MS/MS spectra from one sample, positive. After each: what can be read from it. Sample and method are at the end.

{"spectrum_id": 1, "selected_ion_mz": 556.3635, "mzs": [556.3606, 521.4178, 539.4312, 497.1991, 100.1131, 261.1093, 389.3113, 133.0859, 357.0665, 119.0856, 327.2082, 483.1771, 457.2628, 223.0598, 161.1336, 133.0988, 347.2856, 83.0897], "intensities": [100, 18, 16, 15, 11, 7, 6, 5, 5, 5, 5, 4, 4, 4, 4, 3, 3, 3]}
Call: Tentative composition C33H50NO6+. The call may need more than this one scan. Retention 65 s.

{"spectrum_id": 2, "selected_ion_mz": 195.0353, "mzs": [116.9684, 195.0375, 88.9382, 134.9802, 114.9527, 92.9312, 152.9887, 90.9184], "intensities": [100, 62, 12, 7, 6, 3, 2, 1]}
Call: Reads as inorganic or metal-containing ion. Confidence 0.80. Retention 66 s.

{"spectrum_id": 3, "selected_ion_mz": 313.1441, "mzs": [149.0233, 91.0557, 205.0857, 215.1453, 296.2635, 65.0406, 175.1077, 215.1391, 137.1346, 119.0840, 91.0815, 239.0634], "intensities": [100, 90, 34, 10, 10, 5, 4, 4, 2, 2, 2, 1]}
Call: Likely Benzyl butyl phthalate, CCCCOC(=O)c1ccccc1C(=O)OCc1ccccc1 or a close isomer (C19H20O4, [M+H]+). This scan alone may not settle the call. Confidence 0.78. Retention 66 s.
Annotated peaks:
  149.0233 = C8H5O3+
  205.0857 = C12H13O3+
Ranked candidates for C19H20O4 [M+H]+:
  Benzyl butyl phthalate, CCCCOC(=O)c1ccccc1C(=O)OCc1ccccc1 0.78
  other 0.22

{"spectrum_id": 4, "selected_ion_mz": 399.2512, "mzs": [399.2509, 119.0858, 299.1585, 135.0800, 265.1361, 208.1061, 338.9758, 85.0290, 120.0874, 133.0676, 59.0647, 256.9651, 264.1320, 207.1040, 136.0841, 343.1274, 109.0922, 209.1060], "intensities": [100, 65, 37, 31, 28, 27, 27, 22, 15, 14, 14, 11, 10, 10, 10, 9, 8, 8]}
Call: Tentative composition C18H40O7P+. This scan alone may not settle the call. Retention 69 s.

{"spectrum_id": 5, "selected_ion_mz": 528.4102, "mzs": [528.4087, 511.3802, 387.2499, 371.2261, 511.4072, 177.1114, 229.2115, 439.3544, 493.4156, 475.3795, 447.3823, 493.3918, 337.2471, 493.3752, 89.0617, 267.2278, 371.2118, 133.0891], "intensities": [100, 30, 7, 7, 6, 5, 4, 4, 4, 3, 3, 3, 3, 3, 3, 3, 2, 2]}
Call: Tentative composition C26H58NO9+. This scan alone may not settle the call. Retention 70 s.

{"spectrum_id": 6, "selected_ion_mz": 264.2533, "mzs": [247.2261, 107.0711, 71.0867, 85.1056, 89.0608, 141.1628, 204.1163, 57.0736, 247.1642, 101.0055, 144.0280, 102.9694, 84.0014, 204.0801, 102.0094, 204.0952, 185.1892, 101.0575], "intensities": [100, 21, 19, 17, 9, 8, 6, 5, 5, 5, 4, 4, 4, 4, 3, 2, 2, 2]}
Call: Tentative composition C14H34NO3+. Another ion of the same compound would help confirm this. Confidence 0.54. Retention 71 s.
Annotated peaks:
  71.0867 = C5H11+
  107.0711 = C4H11O3+
  247.2261 = C14H31O3+

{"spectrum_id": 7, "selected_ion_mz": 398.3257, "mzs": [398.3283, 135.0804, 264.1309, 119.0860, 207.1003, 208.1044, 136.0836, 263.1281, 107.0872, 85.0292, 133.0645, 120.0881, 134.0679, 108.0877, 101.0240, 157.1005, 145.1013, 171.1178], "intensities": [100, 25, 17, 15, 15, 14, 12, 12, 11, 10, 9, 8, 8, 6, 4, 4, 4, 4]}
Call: Tentative composition C23H44NO4+. Retention 72 s.

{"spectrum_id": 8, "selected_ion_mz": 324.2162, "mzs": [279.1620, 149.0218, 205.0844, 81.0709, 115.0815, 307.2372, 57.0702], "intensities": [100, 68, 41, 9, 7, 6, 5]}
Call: Ion formula C18H30NO4+; adduct and structure open. This scan alone may not settle the call. Much of the strong signal is not assigned to this ion. Retention 74 s.

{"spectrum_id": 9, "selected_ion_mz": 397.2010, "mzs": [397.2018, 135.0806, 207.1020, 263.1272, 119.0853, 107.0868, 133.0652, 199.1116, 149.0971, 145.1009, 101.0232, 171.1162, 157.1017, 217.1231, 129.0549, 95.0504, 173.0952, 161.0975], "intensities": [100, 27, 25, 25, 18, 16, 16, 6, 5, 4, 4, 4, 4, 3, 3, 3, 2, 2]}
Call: Tentative composition C24H29O5+. Confidence 0.58. Retention 74 s.
Annotated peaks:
  95.0504 = C6H7O+
  101.0232 = C4H5O3+
  107.0868 = C8H11+
  119.0853 = C9H11+
  129.0549 = C6H9O3+
  133.0652 = C9H9O+
  135.0806 = C9H11O+
  145.1009 = C11H13+
  149.0971 = C10H13O+
  157.1017 = C12H13+
  171.1162 = C13H15+
  199.1116 = C14H15O+
  207.1020 = C12H15O3+
  217.1231 = C14H17O2+
  263.1272 = C15H19O4+
  397.2018 = C24H29O5+ precursor
Ranked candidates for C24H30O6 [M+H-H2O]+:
  Dimethyldibenzylidene sorbitol, Cc1ccc(C2OC3COC(c4ccc(C)c(C)c4)OC3C(C(O)CO)O2)cc1C 0.10
  Cc1cc(C)cc(C2OC3COC(c4cc(C)cc(C)c4)OC3C(C(O)CO)O2)c1 0.03
  other 0.87

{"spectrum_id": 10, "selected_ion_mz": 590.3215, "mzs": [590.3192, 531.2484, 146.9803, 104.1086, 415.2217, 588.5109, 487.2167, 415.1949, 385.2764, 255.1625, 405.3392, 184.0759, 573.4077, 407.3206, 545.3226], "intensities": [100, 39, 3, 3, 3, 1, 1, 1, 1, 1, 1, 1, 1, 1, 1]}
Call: A weak lead: LPC 22:6, C30H50NO7P, [M+Na]+. Confidence 0.61. Retention 80 s.
Annotated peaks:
  415.2217 = C19H37NaO6P+
  531.2484 = C27H41NaO7P+
  590.3192 = C30H50NNaO7P+ precursor

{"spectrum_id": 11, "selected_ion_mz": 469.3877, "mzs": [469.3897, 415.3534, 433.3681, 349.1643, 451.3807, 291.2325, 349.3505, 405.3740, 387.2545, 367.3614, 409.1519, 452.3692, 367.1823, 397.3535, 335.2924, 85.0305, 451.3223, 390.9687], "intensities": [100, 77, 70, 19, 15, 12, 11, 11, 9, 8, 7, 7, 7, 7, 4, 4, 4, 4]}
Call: Mass differences fit 2 H2O to 433.3681, CH2O2 + H2O to 405.3740. Retention 87 s.

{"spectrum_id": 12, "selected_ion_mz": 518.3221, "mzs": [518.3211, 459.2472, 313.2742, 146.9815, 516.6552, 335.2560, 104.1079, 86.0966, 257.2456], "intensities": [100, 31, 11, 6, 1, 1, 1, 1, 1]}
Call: A weak lead: LPC 16:0, C24H50NO7P, [M+Na]+. Confidence 0.63. Retention 94 s.
Annotated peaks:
  146.9815 = C2H5NaO4P+
  313.2742 = C19H37O3+
  459.2472 = C21H41NaO7P+
  518.3211 = C24H50NNaO7P+ precursor

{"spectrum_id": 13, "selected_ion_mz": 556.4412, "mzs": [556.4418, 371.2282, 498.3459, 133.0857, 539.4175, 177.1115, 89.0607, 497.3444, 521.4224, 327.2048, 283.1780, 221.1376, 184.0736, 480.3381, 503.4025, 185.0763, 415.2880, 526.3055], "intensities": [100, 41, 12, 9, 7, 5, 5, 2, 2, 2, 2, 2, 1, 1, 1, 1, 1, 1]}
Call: [M+NH4]+ of C28H58O9; a weak lead is Octaethylene glycol monododecyl ether, CCCCCCCCCCCCOCCOCCOCCOCCOCCOCCOCCOCCO or something close to it. Confidence 0.59. Retention 100 s.
Annotated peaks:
  89.0607 = C4H9O2+
  133.0857 = C6H13O3+
  177.1115 = C8H17O4+
  371.2282 = C16H35O9+
  539.4175 = C28H59O9+
  556.4418 = C28H62NO9+ precursor
Ranked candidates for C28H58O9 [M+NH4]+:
  Octaethylene glycol monododecyl ether, CCCCCCCCCCCCOCCOCCOCCOCCOCCOCCOCCOCCO 0.59
  CCCCCCCCCCC(C)OCCOCCOCCOCCOCCOCCOCCOCCO (in silico) 0.03
  other 0.38

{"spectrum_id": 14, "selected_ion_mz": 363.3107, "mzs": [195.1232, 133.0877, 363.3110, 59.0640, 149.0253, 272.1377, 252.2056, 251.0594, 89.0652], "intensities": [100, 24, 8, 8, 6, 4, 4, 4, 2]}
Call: [M+H]+ of C20H42O5; a weak lead is 3,6,9,12-Tetraoxatetracosan-1-ol, CCCCCCCCCCCCOCCOCCOCCOCCO or something close to it. Class: Organooxygen compounds. Confidence 0.57. Retention 109 s.
Annotated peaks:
  195.1232 = C8H19O5+
  363.3110 = C20H43O5+ precursor
Ranked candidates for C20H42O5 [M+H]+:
  3,6,9,12-Tetraoxatetracosan-1-ol, CCCCCCCCCCCCOCCOCCOCCOCCO 0.34
  2-[2-[2-(2-dodecan-2-yloxyethoxy)ethoxy]ethoxy]ethanol, CCCCCCCCCCC(C)OCCOCCOCCOCCO 0.06
  other 0.60

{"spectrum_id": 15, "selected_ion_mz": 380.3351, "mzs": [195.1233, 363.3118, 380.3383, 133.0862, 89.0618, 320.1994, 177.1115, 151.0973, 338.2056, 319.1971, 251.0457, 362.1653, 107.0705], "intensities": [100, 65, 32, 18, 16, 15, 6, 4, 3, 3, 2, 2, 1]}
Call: Likely 3,6,9,12-Tetraoxatetracosan-1-ol, CCCCCCCCCCCCOCCOCCOCCOCCO or a close isomer (C20H42O5, [M+NH4]+). Class: Organooxygen compounds. Confidence 0.79. Retention 114 s.
Annotated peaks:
  151.0973 = C6H15O4+
  195.1233 = C8H19O5+
  363.3118 = C20H43O5+
  380.3383 = C20H46NO5+ precursor
Ranked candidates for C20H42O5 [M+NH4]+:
  3,6,9,12-Tetraoxatetracosan-1-ol, CCCCCCCCCCCCOCCOCCOCCOCCO 0.79
  2-[2-[2-[2-(3-methylundecoxy)ethoxy]ethoxy]ethoxy]ethanol, CCCCCCCCC(C)CCOCCOCCOCCOCCO 0.04
  other 0.17

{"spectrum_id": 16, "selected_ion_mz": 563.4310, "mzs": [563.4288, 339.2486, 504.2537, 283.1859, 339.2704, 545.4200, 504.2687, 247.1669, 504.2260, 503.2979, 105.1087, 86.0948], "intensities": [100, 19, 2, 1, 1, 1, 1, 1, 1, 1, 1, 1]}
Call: Tentative composition C32H60NaO6+. Another ion of the same compound would help confirm this. Retention 115 s.

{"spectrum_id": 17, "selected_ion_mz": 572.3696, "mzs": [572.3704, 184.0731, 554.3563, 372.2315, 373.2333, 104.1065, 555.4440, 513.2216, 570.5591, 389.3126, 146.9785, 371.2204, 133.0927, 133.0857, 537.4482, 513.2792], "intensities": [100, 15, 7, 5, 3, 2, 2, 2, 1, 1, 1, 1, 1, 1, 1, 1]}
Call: C30H55NO7P+; most likely C30H54NO7P as [M+H]+. No structure assigned. Class: Glycerophospholipids. Confidence 0.78. Retention 115 s.
Annotated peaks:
  104.1065 = C5H14NO+
  184.0731 = C5H15NO4P+
  371.2204 = C16H36O7P+
  372.2315 = C19H35NO4P+
  373.2333 = C16H38O7P+
  572.3704 = C30H55NO7P+ precursor

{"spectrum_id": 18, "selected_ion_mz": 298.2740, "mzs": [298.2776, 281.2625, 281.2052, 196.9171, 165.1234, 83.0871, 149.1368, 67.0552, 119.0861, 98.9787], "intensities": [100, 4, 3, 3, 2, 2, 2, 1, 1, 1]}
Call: Fragments with one fitting formula: 67.0552 C5H7+. Retention 117 s.

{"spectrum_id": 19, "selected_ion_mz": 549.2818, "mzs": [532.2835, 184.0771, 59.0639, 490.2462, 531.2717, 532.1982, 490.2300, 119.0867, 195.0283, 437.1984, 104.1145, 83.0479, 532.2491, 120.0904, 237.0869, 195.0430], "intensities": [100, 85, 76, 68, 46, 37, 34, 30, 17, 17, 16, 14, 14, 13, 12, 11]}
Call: Mass differences fit H2O to 531.2717. Fragments with one fitting formula: 119.0867 C9H11+. Retention 118 s.

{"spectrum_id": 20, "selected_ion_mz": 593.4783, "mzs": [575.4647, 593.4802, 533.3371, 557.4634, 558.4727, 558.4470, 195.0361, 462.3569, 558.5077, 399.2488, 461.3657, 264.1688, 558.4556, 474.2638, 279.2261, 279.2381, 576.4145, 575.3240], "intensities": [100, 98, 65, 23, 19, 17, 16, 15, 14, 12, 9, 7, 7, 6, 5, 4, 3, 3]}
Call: Tentative composition C36H65O6+. Retention 118 s.

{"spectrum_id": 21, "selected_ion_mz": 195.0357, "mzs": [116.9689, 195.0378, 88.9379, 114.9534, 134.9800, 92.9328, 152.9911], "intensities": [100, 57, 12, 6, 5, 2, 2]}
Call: Reads as inorganic or metal-containing ion. Confidence 0.80. Retention 122 s.

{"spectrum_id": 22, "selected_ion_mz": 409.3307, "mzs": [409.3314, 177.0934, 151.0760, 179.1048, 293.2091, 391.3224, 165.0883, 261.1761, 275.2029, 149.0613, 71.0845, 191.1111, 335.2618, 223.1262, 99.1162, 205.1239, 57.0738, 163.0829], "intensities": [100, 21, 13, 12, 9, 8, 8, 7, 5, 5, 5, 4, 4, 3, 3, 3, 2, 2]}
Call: Tentative composition C25H45O4+. This scan alone may not settle the call. Retention 122 s.

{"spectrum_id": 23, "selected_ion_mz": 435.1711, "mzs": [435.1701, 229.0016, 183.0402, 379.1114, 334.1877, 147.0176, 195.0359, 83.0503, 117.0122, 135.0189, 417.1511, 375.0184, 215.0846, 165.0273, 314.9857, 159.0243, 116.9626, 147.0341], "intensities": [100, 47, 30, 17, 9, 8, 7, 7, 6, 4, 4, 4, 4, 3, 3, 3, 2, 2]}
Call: Tentative composition C19H33O7P2+. This scan alone may not settle the call. Retention 122 s.

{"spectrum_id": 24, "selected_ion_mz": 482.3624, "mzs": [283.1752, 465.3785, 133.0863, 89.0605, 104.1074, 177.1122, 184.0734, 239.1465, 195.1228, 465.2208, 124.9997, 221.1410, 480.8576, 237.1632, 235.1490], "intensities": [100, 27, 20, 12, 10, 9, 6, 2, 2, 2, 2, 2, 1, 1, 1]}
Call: Tentative composition C24H53NO6P+. Retention 123 s.

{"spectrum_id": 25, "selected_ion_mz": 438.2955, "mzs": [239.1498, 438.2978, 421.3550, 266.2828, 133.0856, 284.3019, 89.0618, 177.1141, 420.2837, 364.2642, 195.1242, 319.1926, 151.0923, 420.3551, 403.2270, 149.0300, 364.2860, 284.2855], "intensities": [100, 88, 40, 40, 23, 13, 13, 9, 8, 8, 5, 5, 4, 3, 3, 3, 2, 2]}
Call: Tentative composition C21H45NO6P+. Retention 124 s.

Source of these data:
Sample origin: Homo sapiens
Treatment: aromatase inhibitor therapy
Material: serum
Clinical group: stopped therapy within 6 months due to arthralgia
Time: 3 months
Method: positive mode
Study: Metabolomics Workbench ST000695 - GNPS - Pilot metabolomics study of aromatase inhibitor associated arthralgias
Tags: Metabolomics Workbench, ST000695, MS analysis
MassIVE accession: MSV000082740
